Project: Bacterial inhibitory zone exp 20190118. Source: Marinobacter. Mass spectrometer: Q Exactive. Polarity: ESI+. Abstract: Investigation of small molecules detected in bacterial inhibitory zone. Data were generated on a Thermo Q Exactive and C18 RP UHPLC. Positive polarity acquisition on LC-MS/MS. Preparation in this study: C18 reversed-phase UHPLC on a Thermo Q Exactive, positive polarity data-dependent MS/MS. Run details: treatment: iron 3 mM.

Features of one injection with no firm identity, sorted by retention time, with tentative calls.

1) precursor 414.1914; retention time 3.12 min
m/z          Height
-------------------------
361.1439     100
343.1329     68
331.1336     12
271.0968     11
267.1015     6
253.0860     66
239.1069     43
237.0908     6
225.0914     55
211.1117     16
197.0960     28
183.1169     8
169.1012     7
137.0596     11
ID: Tentatively OCc1cc(CO)c(O)c(Cc2cc(Cc3cccc(CO)c3O)ccc2O)c1 or a related isomer (C23H24O6, [M+NH4]+). Class: Benzene and substituted derivatives.
Peaks: 137.0596: C8H9O2+; 169.1012: C13H13+; 183.1169: C14H15+; 197.0960: C14H13O+; 211.1117: C15H15O+; 225.0914: C15H13O2+; 237.0908: C16H13O2+; 239.1069: C16H15O2+; 253.0860: C16H13O3+; 267.1015: C17H15O3+; 271.0968: C16H15O4+; 331.1336: C22H19O3+ loss of CH9NO3; 343.1329: C23H19O3+ loss of H9NO3; 361.1439: C23H21O4+ loss of 2 H2O + NH3

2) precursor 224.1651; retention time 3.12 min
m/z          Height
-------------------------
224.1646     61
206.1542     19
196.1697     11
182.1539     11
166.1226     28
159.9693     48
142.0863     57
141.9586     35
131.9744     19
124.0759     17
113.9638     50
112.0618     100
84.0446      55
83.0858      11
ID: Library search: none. No confident formula. Precursor loses H2O to 206.1542, CO to 196.1697, C2H2O to 182.1539. Low-mass fragments fit 124.0759 C7H10NO+, 84.0446 C4H6NO+, 83.0858 C6H11+.

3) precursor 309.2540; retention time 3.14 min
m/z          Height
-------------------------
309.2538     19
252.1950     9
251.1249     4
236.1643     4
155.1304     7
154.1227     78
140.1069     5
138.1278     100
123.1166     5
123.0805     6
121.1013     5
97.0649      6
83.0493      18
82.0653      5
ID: Ion C18H33N2O2+, likely [M+H]+ of C18H32N2O2; structure open.
Peaks: 82.0653: C5H8N+; 83.0493: C5H7O+; 97.0649: C6H9O+; 121.1013: C9H13+; 123.1166: C9H15+; 138.1278: C9H16N+; 140.1069: C8H14NO+; 154.1227: C9H16NO+; 236.1643: C14H22NO2+ loss of C4H11N; 252.1950: C15H26NO2+ loss of C3H7N; 309.2538: C18H33N2O2+ (precursor)

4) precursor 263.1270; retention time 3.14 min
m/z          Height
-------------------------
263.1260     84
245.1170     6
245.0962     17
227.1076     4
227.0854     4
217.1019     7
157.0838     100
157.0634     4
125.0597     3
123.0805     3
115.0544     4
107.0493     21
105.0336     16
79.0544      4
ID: Tentative composition C13H20NaO4+.
Peaks: 105.0336: C7H5O+; 107.0493: C7H7O+; 115.0544: C9H7+; 157.0838: C6H14NaO3+; 263.1260: C13H20NaO4+ (precursor)

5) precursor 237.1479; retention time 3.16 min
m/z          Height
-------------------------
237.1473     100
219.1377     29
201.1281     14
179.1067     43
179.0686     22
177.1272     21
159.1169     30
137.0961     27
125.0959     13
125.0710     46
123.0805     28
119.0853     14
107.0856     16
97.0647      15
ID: Composition C14H21O3+; not identified further.
Peaks: 97.0647: C6H9O+; 107.0856: C8H11+; 119.0853: C9H11+; 125.0959: C8H13O+; 137.0961: C9H13O+; 159.1169: C12H15+ loss of C2H6O3; 177.1272: C12H17O+ loss of C2H4O2; 179.1067: C11H15O2+ loss of C3H6O; 201.1281: C14H17O+ loss of 2 H2O; 219.1377: C14H19O2+ loss of H2O; 237.1473: C14H21O3+ (precursor)
Chance of each structure for C14H20O3 [M+H]+: 0.10 CC(=O)C=C(C)C12OOC(C=C1C)CC2(C)C; 0.90 something else

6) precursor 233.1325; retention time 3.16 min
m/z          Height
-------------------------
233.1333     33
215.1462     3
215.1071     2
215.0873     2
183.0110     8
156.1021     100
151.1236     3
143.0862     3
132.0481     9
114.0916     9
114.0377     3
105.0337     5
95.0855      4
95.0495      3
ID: Tentative composition C18H17+. This spectrum alone may not be enough to confirm it. Some main peaks are unassigned, so the spectrum may be mixed.

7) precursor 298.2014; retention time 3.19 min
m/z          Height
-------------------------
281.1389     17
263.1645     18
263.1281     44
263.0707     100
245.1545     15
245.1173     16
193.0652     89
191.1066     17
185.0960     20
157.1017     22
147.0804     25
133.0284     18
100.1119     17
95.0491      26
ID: Ion C16H28NO4+, likely [M+NH4]+ of C16H24O4; structure open.
Peaks: 95.0491: C6H7O+; 133.0284: C8H5O2+; 147.0804: C10H11O+; 157.1017: C12H13+; 185.0960: C13H13O+; 245.1545: C16H21O2+ loss of 2 H2O + NH3; 263.1645: C16H23O3+ loss of H2O + NH3

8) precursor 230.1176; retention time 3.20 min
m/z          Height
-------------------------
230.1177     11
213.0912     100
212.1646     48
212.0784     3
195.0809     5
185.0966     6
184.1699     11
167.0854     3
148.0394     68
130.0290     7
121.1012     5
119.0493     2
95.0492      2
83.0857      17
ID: Tentative composition C14H16NO2+. Another ion of the same compound would help confirm this.
Peaks: 83.0857: C6H11+; 121.1012: C9H13+; 148.0394: C8H6NO2+ loss of C6H10; 185.0966: C13H13O+ loss of CH3NO; 195.0809: C14H11O+ loss of H2O + NH3; 213.0912: C14H13O2+ loss of NH3; 230.1177: C14H16NO2+ (precursor)

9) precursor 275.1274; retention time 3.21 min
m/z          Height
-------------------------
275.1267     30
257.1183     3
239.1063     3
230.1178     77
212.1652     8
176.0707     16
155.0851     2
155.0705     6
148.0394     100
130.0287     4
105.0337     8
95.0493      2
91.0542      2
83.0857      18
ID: Tentative composition C16H19O4+. Some main peaks are unassigned, so the spectrum may be mixed.

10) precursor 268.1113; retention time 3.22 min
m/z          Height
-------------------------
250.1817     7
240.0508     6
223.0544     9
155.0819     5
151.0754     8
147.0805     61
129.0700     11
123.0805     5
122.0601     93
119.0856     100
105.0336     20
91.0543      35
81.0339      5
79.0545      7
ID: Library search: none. Tentative formulas, best first: C12H18N3O2S+, score 0.42. Low-mass fragments fit 129.0700 C10H9+, 119.0856 C9H11+, 91.0543 C7H7+, 79.0545 C6H7+.

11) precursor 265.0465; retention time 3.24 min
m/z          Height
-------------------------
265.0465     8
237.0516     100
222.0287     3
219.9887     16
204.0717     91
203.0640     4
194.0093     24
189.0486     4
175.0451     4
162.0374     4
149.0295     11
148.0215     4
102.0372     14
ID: Tentative composition C12H13N2OS2+. Class: Benzothiazoles.
Peaks: 102.0372: C4H8NS+; 149.0295: C8H7NS+•; 162.0374: C9H8NS+; 194.0093: C9H8NS2+ loss of C3H5NO; 203.0640: C11H11N2S+ loss of CH2OS; 204.0717: C11H12N2S+•; 219.9887: C10H6NOS2+ loss of C2H7N; 237.0516: C11H13N2S2+ loss of CO; 265.0465: C12H13N2OS2+ (precursor)
Chance of each structure for C12H12N2OS2 [M+H]+: 0.13 CN(C)C=C(SC=O)c1nc2ccccc2s1 (in silico); 0.87 something else

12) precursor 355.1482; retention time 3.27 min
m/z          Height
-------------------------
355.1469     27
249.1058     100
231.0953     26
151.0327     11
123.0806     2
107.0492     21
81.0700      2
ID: Ion C20H23N2O2S+, likely [M+H]+ of C20H22N2O2S; structure open.
Peaks: 107.0492: C7H7O+; 151.0327: C7H7N2S+; 231.0953: C13H15N2S+; 249.1058: C13H17N2OS+; 355.1469: C20H23N2O2S+ (precursor)

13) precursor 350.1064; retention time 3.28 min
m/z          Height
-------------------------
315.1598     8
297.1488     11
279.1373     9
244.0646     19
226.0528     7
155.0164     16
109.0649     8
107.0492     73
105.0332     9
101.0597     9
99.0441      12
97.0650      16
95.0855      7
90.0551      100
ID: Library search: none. Tentative formulas, best first: C17H20NO5S+, score 0.67. If right, neutral C17H19NO5S, [M+H]+. If C17H20NO5S+: fragment formulas: 244.0646 C10H14NO4S+, 226.0528 C10H12NO3S+, 155.0164 C7H7O2S+, 109.0649 C7H9O+, 107.0492 C7H7O+, 105.0332 C7H5O+, 101.0597 C5H9O2+, 99.0441 C5H7O2+, 97.0650 C6H9O+, 95.0855 C7H11+, 90.0551 C3H8NO2+.

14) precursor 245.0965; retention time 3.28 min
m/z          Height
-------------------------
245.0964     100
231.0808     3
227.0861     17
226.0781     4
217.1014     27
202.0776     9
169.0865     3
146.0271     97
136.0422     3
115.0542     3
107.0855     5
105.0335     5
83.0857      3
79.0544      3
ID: Likely calcium adduct ion: CaC12H17N2O+.

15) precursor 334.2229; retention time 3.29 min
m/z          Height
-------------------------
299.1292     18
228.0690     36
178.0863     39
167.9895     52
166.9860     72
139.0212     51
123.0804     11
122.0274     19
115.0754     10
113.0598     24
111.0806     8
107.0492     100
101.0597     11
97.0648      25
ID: Composition C16H32NO6+; not identified further. A better scan would help confirm this.

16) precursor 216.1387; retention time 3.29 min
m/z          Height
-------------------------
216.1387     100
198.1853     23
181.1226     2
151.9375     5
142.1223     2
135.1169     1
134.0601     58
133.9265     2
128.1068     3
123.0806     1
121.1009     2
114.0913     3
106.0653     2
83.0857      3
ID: Ion C14H18NO+, likely [M+H]+ of C14H17NO; structure open.
Peaks: 83.0857: C6H11+; 114.0913: C6H12NO+; 128.1068: C7H14NO+ loss of C7H4; 134.0601: C8H8NO+ loss of C6H10; 216.1387: C14H18NO+ (precursor)
Chance of each structure for C14H17NO [M+H]+: 0.08 3-cyclohexyl-1H-indol-5-ol, Oc1ccc2[nH]cc(C3CCCCC3)c2c1; 0.04 6-cyclohexyl-1,3-dihydroindol-2-one, O=C1Cc2ccc(C3CCCCC3)cc2N1; 0.88 something else

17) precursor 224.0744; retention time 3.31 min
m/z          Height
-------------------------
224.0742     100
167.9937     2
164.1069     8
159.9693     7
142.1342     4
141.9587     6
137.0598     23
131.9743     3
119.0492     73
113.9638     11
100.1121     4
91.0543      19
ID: Tentative composition C11H14NO2S+.
Peaks: 91.0543: C7H7+; 113.9638: C3NO2S+; 119.0492: C8H7O+; 137.0598: C8H9O2+ loss of C3H5NS; 164.1069: C10H14NO+ loss of COS; 224.0742: C11H14NO2S+ (precursor)

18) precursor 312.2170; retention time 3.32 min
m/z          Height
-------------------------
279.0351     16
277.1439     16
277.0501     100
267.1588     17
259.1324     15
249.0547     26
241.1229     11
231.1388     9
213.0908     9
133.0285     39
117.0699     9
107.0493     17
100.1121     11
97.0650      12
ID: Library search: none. No confident formula. Precursor loses C2H7N to 267.1588. Low-mass fragments fit 107.0493 C7H7O+, 100.1121 C6H14N+, 97.0650 C6H9O+.

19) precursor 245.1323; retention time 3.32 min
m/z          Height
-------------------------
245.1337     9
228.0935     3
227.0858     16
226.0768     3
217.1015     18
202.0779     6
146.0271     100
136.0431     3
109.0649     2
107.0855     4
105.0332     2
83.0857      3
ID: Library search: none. Tentative formulas, best first: C11H21N2O2S+, score 0.22. Precursor loses C2H4 to 217.1015.

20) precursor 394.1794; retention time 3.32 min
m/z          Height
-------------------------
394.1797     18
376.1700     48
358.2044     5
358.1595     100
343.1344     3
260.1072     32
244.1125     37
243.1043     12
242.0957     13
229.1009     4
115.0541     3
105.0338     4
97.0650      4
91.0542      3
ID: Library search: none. Tentative formulas, best first: C27H24NO2+, score 0.85; C19H28N3O4S+, score 0.15. If C27H24NO2+: main product ions: 376.1700 C27H22NO+, 358.1595 C27H20N+, 260.1072 C18H14NO+, 244.1125 C18H14N+, 242.0957 C18H12N+, 105.0338 C7H5O+. Precursor loses H2O to 376.1700, 2 H2O to 358.1595.

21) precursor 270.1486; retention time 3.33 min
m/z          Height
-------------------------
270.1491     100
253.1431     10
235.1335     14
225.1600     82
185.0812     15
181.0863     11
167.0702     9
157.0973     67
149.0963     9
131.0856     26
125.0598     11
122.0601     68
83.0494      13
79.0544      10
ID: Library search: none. No confident formula. Low-mass fragments fit 149.0963 C10H13O+, 131.0856 C10H11+, 83.0494 C5H7O+, 79.0544 C6H7+.

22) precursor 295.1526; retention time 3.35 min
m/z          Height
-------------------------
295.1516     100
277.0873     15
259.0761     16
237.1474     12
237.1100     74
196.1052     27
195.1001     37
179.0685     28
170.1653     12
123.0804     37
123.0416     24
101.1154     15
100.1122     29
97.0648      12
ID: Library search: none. No confident formula. Low-mass fragments fit 100.1122 C6H14N+.

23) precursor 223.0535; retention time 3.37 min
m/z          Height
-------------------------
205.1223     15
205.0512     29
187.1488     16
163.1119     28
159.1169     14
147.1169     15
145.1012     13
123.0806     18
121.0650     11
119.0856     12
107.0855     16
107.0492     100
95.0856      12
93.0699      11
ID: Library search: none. Tentative formulas, best first: C10H11N2O2S+, score 0.28. Low-mass fragments fit 121.0650 C8H9O+, 119.0856 C9H11+, 107.0855 C8H11+, 95.0856 C7H11+, 93.0699 C7H9+.

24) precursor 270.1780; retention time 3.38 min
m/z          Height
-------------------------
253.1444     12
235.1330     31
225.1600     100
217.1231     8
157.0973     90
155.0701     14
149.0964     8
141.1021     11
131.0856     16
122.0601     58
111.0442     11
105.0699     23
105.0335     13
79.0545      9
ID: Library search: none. No confident formula.

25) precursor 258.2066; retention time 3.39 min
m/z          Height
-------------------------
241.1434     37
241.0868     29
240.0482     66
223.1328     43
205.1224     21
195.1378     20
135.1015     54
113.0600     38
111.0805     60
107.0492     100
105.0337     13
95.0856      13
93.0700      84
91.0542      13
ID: Tentative composition C14H28NO3+.
Peaks: 91.0542: C7H7+; 93.0700: C7H9+; 95.0856: C7H11+; 105.0337: C7H5O+; 107.0492: C7H7O+; 111.0805: C7H11O+; 113.0600: C6H9O2+; 135.1015: C6H15O3+; 195.1378: C12H19O2+ loss of C2H9NO

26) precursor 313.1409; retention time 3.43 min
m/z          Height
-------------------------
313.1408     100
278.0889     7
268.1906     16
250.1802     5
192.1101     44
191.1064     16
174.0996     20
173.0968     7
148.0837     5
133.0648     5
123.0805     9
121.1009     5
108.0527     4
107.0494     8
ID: Tentative composition C17H22NaO4+.

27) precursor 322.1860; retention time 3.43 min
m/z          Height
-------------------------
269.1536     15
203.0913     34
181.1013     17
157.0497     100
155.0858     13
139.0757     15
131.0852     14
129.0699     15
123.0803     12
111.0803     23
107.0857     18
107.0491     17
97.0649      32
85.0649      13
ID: Ion C14H28NO7+, likely [M+NH4]+ of C14H24O7; structure open. A better scan would help confirm this.
Peaks: 85.0649: C5H9O+; 97.0649: C6H9O+; 107.0491: C7H7O+; 107.0857: C8H11+; 111.0803: C7H11O+; 129.0699: C10H9+; 131.0852: C10H11+; 139.0757: C8H11O2+; 155.0858: C12H11+; 157.0497: C7H9O4+; 203.0913: C9H15O5+

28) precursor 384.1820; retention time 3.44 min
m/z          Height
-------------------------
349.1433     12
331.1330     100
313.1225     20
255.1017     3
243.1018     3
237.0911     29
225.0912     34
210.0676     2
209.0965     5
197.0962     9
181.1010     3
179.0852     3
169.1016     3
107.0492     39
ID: Tentatively 2,6-bis[[2-hydroxy-3-(hydroxymethyl)phenyl]methyl]phenol, OCc1cccc(Cc2cccc(Cc3cccc(CO)c3O)c2O)c1O or a related isomer (C22H22O5, [M+NH4]+).
Peaks: 107.0492: C7H7O+; 197.0962: C14H13O+; 209.0965: C15H13O+; 225.0912: C15H13O2+; 237.0911: C16H13O2+; 313.1225: C22H17O2+ loss of H9NO3; 331.1330: C22H19O3+ loss of 2 H2O + NH3; 349.1433: C22H21O4+ loss of H2O + NH3
Chance of each structure for C22H22O5 [M+NH4]+: 0.41 2,6-bis[[2-hydroxy-3-(hydroxymethyl)phenyl]methyl]phenol, OCc1cccc(Cc2cccc(Cc3cccc(CO)c3O)c2O)c1O; 0.09 2,4-bis[[4-hydroxy-3-(hydroxymethyl)phenyl]methyl]phenol, OCc1cc(Cc2ccc(O)c(Cc3ccc(O)c(CO)c3)c2)ccc1O; 0.50 something else

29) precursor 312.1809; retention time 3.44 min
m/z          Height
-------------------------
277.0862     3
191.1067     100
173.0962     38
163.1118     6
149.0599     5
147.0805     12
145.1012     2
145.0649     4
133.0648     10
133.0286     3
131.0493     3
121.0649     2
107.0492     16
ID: Ion C16H26NO5+, likely [M+NH4]+ of C16H22O5; structure open.
Peaks: 107.0492: C7H7O+; 133.0648: C9H9O+; 147.0805: C10H11O+; 149.0599: C9H9O2+; 163.1118: C11H15O+; 191.1067: C12H15O2+
